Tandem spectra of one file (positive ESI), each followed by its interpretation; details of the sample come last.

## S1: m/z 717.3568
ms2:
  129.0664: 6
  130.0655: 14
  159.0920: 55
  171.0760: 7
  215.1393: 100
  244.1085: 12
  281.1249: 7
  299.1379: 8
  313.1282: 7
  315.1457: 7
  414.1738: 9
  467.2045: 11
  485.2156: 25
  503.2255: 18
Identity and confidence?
Ion C33H49N8O10+, likely [M+H]+ of C33H48N8O10; structure open. Likely class: Polypeptides. Estimated probability 0.88. tR 150 s.
Annotated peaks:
m/z 129.0664 C5H9N2O2+
m/z 130.0655 C9H8N+
m/z 159.0920 C10H11N2+
m/z 171.0760 C7H11N2O3+
m/z 215.1393 C10H19N2O3+
m/z 244.1085 C13H14N3O2+
m/z 313.1282 C15H21O7+
m/z 315.1457 C16H19N4O3+
m/z 414.1738 C15H24N7O7+
m/z 503.2255 C23H31N6O7+

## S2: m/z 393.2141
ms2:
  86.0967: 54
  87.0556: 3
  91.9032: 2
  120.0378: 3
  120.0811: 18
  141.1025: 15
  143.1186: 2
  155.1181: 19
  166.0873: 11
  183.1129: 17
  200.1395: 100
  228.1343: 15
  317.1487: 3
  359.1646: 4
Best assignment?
Tentatively Asn-Leu-Phe, CC(C)CC(NC(=O)C(N)CC(N)=O)C(=O)NC(Cc1ccccc1)C(=O)O or a related isomer (C19H28N4O5, [M+H]+). Likely class: Polypeptides. Estimated probability 0.53. tR 150 s.
Annotated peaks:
m/z 86.0967 C5H12N+
m/z 120.0811 C8H10N+
m/z 141.1025 C7H13N2O+
m/z 155.1181 C8H15N2O+
m/z 166.0873 C9H12NO2+
m/z 183.1129 C9H15N2O2+
m/z 200.1395 C9H18N3O2+
m/z 228.1343 C10H18N3O3+
Candidates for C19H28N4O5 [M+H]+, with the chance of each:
Asn-Ile-Phe, CCC(C)C(NC(=O)C(N)CC(N)=O)C(=O)NC(Cc1ccccc1)C(=O)O: 0.06
Asn-Leu-Phe, CC(C)CC(NC(=O)C(N)CC(N)=O)C(=O)NC(Cc1ccccc1)C(=O)O: 0.05
none of these: 0.89

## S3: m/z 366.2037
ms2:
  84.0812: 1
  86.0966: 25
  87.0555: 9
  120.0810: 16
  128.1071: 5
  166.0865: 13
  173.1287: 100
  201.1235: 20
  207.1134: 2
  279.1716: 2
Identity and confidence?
Tentatively Ser-Leu-Phe, CC(C)CC(NC(=O)C(N)CO)C(=O)NC(Cc1ccccc1)C(=O)O or a related isomer (C18H27N3O5, [M+H]+). Likely class: Polypeptides. Estimated probability 0.53. tR 154 s.
Annotated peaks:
m/z 86.0966 C5H12N+
m/z 87.0555 C3H7N2O+
m/z 120.0810 C8H10N+
m/z 128.1071 C7H14NO+
m/z 166.0865 C9H12NO2+
m/z 173.1287 C8H17N2O2+
m/z 201.1235 C9H17N2O3+
Candidates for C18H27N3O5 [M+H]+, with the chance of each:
Ser-Leu-Phe, CC(C)CC(NC(=O)C(N)CO)C(=O)NC(Cc1ccccc1)C(=O)O: 0.26
Ser-Ile-Phe, CCC(C)C(NC(=O)C(N)CO)C(=O)NC(Cc1ccccc1)C(=O)O: 0.07
none of these: 0.67

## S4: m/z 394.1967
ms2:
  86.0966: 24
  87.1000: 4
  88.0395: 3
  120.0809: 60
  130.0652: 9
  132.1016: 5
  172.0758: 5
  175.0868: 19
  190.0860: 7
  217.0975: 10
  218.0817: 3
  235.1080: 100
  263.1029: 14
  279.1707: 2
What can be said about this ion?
Ion C19H28N3O6+, likely [M+H]+ of C19H27N3O6; structure open. Likely class: Polypeptides. Estimated probability 1.00. tR 154 s.
Annotated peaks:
m/z 86.0966 C5H12N+
m/z 120.0809 C8H10N+
m/z 130.0652 C9H8N+
m/z 132.1016 C6H14NO2+
m/z 172.0758 C11H10NO+
m/z 175.0868 C10H11N2O+
m/z 190.0860 C11H12NO2+
m/z 217.0975 C12H13N2O2+
m/z 235.1080 C12H15N2O3+
m/z 263.1029 C13H15N2O4+
Candidates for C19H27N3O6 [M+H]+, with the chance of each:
Asp-Phe-Leu, CC(C)CC(NC(=O)C(Cc1ccccc1)NC(=O)C(N)CC(=O)O)C(=O)O: 0.30
Asp-Phe-Ile, CCC(C)C(NC(=O)C(Cc1ccccc1)NC(=O)C(N)CC(=O)O)C(=O)O: 0.18
none of these: 0.52

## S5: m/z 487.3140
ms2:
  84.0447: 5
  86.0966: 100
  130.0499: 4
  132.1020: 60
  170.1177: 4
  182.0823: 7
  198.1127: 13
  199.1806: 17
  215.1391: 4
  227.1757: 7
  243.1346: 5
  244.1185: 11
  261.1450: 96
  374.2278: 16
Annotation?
Ion C23H43N4O7+, likely [M+H]+ of C23H42N4O7; structure open. This scan alone may not settle the call. Estimated probability 0.79. tR 156 s.
Annotated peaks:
m/z 84.0447 C4H6NO+
m/z 86.0966 C5H12N+
m/z 132.1020 C6H14NO2+
m/z 182.0823 C9H12NO3+
m/z 198.1127 C10H16NO3+
m/z 199.1806 C11H23N2O+
m/z 227.1757 C12H23N2O2+
m/z 243.1346 C11H19N2O4+
m/z 244.1185 C11H18NO5+
m/z 261.1450 C11H21N2O5+
m/z 374.2278 C17H32N3O6+

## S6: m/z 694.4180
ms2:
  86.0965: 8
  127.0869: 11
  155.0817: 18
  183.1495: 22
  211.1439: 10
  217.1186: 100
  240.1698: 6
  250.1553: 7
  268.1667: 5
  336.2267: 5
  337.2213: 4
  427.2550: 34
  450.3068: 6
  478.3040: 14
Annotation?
Tentative composition C33H56N7O9+. Estimated probability 0.63. tR 159 s.
Annotated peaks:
m/z 86.0965 C5H12N+
m/z 127.0869 C6H11N2O+
m/z 155.0817 C7H11N2O2+
m/z 183.1495 C10H19N2O+
m/z 211.1439 C11H19N2O2+
m/z 217.1186 C9H17N2O4+
m/z 250.1553 C13H20N3O2+
m/z 268.1667 C13H22N3O3+
m/z 427.2550 C20H35N4O6+
m/z 478.3040 C24H40N5O5+

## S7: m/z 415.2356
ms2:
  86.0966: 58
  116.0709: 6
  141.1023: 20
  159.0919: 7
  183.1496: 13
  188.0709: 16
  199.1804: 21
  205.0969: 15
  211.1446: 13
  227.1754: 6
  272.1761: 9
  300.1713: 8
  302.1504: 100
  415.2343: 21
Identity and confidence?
Tentatively CC(C)CC(N)C(=O)N1CCCC1C(=O)NC(Cc1c[nH]c2ccccc12)C(=O)O or a related isomer (C22H30N4O4, [M+H]+). Likely class: Carboxylic acids and derivatives. Estimated probability 0.52. tR 160 s.
Annotated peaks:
m/z 86.0966 C5H12N+
m/z 116.0709 C5H10NO2+
m/z 141.1023 C7H13N2O+
m/z 159.0919 C10H11N2+
m/z 183.1496 C10H19N2O+
m/z 188.0709 C11H10NO2+
m/z 199.1804 C11H23N2O+
m/z 205.0969 C11H13N2O2+
m/z 211.1446 C11H19N2O2+
m/z 227.1754 C12H23N2O2+
m/z 272.1761 C16H22N3O+
m/z 300.1713 C17H22N3O2+
m/z 302.1504 C16H20N3O3+
m/z 415.2343 precursor
Candidates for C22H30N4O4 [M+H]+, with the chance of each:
CC(C)CC(N)C(=O)N1CCCC1C(=O)NC(Cc1c[nH]c2ccccc12)C(=O)O: 0.25
CCC(C)C(N)C(=O)N1CCCC1C(=O)NC(Cc1c[nH]c2ccccc12)C(=O)O: 0.18
none of these: 0.57

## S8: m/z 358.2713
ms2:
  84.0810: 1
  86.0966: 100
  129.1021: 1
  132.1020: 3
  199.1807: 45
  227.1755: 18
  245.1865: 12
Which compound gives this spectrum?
Ion C18H36N3O4+, likely [M+H]+ of C18H35N3O4; structure open. Estimated probability 0.99. tR 160 s.
Annotated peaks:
m/z 86.0966 C5H12N+
m/z 199.1807 C11H23N2O+
m/z 227.1755 C12H23N2O2+
m/z 245.1865 C12H25N2O3+
Candidates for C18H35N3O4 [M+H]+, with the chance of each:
Leu-leu-leu, CC(C)CC(N)C(=O)NC(CC(C)C)C(=O)NC(CC(C)C)C(=O)O: 0.15
Ile-Ile-Ile, CCC(C)C(N)C(=O)NC(C(=O)NC(C(=O)O)C(C)CC)C(C)CC: 0.04
none of these: 0.81

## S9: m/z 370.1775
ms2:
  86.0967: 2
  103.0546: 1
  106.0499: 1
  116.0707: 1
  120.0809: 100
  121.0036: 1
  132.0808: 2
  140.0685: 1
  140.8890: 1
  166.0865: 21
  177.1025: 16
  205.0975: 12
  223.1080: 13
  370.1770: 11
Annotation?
[M+H]+ of C20H23N3O4; probably Phe-Gly-Phe, NC(Cc1ccccc1)C(=O)NCC(=O)NC(Cc1ccccc1)C(=O)O or a near isomer. Estimated probability 0.77. tR 161 s.
Annotated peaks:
m/z 120.0809 C8H10N+
m/z 166.0865 C9H12NO2+
m/z 177.1025 C10H13N2O+
m/z 205.0975 C11H13N2O2+
m/z 223.1080 C11H15N2O3+
m/z 370.1770 precursor
Candidates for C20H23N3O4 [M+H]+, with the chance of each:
Phe-Gly-Phe, NC(Cc1ccccc1)C(=O)NCC(=O)NC(Cc1ccccc1)C(=O)O: 0.77
none of these: 0.23

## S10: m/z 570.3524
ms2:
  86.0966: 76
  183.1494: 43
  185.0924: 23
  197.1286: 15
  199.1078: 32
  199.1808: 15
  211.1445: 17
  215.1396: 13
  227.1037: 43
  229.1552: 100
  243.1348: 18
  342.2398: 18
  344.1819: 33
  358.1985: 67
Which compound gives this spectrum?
Tentative composition C27H48N5O8+. Estimated probability 0.58. tR 163 s.
Annotated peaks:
m/z 86.0966 C5H12N+
m/z 183.1494 C10H19N2O+
m/z 185.0924 C8H13N2O3+
m/z 197.1286 C10H17N2O2+
m/z 199.1078 C9H15N2O3+
m/z 199.1808 C11H23N2O+
m/z 211.1445 C11H19N2O2+
m/z 215.1396 C10H19N2O3+
m/z 227.1037 C10H15N2O4+
m/z 229.1552 C11H21N2O3+
m/z 243.1348 C11H19N2O4+
m/z 342.2398 C17H32N3O4+
m/z 344.1819 C15H26N3O6+
m/z 358.1985 C16H28N3O6+

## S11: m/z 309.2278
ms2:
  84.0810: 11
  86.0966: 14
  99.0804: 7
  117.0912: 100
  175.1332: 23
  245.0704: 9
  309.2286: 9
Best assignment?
Small ions: 117.0912 C6H13O2+, 99.0804 C6H11O+, 86.0966 C5H12N+, 84.0810 C5H10N+. No confident formula. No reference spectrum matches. tR 168 s.

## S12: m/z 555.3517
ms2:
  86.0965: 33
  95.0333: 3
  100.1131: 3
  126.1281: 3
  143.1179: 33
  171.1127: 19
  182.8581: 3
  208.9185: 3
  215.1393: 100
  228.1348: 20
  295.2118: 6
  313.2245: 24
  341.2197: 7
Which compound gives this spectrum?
Tentative composition C26H47N6O7+. Estimated probability 0.66. tR 168 s.
Annotated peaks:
m/z 86.0965 C5H12N+
m/z 143.1179 C7H15N2O+
m/z 171.1127 C8H15N2O2+
m/z 215.1393 C10H19N2O3+
m/z 228.1348 C10H18N3O3+
m/z 313.2245 C15H29N4O3+
m/z 341.2197 C16H29N4O4+

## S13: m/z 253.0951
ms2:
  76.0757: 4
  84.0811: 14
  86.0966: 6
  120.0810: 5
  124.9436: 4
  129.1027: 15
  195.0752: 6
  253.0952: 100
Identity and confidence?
The ion is C13H14N2NaO2+. Another ion of the same compound would help confirm this. tR 168 s.

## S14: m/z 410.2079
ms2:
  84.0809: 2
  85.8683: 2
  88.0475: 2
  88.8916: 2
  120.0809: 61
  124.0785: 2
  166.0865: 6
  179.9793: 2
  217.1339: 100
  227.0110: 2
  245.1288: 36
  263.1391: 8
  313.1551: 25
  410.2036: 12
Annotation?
Tentatively Pro-Phe-Phe, O=C(O)C(Cc1ccccc1)NC(=O)C(Cc1ccccc1)NC(=O)C1CCCN1 or a related isomer (C23H27N3O4, [M+H]+). Likely class: Carboxylic acids and derivatives. Estimated probability 0.67. tR 170 s.
Annotated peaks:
m/z 120.0809 C8H10N+
m/z 166.0865 C9H12NO2+
m/z 217.1339 C13H17N2O+
m/z 245.1288 C14H17N2O2+
m/z 263.1391 C14H19N2O3+
m/z 313.1551 C18H21N2O3+
m/z 410.2036 precursor
Candidates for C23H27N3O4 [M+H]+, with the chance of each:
Pro-Phe-Phe, O=C(O)C(Cc1ccccc1)NC(=O)C(Cc1ccccc1)NC(=O)C1CCCN1: 0.67
none of these: 0.33

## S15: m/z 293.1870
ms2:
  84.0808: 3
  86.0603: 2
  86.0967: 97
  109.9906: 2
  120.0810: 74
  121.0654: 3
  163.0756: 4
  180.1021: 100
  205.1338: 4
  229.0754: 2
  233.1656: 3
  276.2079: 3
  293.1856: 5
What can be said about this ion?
[M+H]+ of C16H24N2O3; probably COC(=O)C(Cc1ccccc1)NC(=O)C(N)CC(C)C or a near isomer. Likely class: Carboxylic acids and derivatives. Estimated probability 0.70. tR 173 s.
Annotated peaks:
m/z 86.0967 C5H12N+
m/z 120.0810 C8H10N+
m/z 180.1021 C10H14NO2+
m/z 293.1856 precursor
Candidates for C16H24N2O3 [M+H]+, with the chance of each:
COC(=O)C(Cc1ccccc1)NC(=O)C(N)CC(C)C: 0.70
none of these: 0.30

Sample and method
Species: Bacillus subtilis
MS platform: Q Exactive
Dataset: Bacillus-Fungus interaction IV
